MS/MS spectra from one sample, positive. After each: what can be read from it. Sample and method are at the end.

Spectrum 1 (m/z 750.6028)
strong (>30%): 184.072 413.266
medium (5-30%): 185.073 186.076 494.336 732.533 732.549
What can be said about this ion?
Tentative formulas, best first: C41H85NO8P+ (score 0.68, explains 82%). If right, neutral C41H84NO8P, [M+H]+. Under C41H85NO8P+: fragments: 413.266 C19H42O7P+, 184.072 C5H15NO4P+. Observed at 4.6 min.

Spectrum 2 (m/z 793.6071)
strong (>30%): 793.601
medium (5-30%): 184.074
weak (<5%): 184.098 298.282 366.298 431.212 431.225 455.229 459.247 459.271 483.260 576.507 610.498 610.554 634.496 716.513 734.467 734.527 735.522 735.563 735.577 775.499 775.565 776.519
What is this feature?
Ion formula probably C42H86N2O9P+. This ion alone may not settle the call. Observed at 5.0 min.

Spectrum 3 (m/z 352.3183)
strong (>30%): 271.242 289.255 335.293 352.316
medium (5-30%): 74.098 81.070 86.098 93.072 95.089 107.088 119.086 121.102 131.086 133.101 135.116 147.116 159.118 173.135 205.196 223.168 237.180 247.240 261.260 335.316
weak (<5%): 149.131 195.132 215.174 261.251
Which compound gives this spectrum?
By mass alone: 133.101 C10H13+, 131.086 C10H11+, 121.102 C9H13+, 119.086 C9H11+, 81.070 C6H9+. Observed at 5.1 min.

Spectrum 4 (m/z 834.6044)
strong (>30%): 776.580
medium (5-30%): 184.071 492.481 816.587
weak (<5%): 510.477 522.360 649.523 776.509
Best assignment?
The ion is C48H85NO8P+. Much of the strong signal is not assigned to this ion. Observed at 5.2 min.

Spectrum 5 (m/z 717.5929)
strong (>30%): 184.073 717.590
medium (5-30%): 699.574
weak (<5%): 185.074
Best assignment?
Likely formula C40H81N2O6P ([M+H]+, ion C40H82N2O6P+). Observed at 5.7 min.
Assigned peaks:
  m/z 717.590 C40H82N2O6P+ (precursor)
  m/z 184.073 C5H15NO4P+

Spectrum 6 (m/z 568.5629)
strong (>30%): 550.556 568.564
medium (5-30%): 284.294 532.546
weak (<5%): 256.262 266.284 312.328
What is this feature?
Likely inorganic or metal-containing ion. Observed at 7.6 min.

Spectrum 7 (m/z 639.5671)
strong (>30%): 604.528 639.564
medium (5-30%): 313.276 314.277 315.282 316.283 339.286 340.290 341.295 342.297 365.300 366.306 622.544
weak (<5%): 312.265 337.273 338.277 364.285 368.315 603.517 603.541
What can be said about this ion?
Ion formula probably C38H75N2O5+. This ion alone may not settle the call. Observed at 7.8 min.
Assigned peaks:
  m/z 639.564 C38H75N2O5+ (precursor)
  m/z 604.528 C38H70NO4+ (loss of H2O + NH3)
  m/z 365.300 C18H41N2O5+
  m/z 341.295 C23H37N2+
  m/z 316.283 C18H38NO3+
  m/z 313.276 C22H35N+•

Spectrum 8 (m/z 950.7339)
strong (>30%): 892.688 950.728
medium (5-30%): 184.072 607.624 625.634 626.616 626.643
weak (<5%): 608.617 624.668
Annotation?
Ion formula probably C52H102NO13+. The selected precursor is its M+2 isotope peak. Observed at 7.9 min.

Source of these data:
Organism or sample type: Homo sapiens
Medium: delipidated serum DMEM
Treatment: BSA-oleic acid
Dose: 200 uM
Material: cells
Strain: HuH-7_Lok
Genotype: TM6SF2 wild type overexpression
Method: positive mode QTOF
Time: 24 hours
Project: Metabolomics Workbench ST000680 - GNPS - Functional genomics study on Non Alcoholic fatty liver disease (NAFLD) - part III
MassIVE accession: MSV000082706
